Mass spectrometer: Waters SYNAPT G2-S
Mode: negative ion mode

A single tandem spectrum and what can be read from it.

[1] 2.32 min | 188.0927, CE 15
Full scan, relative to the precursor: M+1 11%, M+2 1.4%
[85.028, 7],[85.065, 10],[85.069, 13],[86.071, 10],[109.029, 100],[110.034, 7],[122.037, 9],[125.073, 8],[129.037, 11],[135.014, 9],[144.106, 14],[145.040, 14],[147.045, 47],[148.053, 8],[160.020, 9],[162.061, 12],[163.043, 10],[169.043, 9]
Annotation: Best ion formula, uncertain: C8H14NO4-.
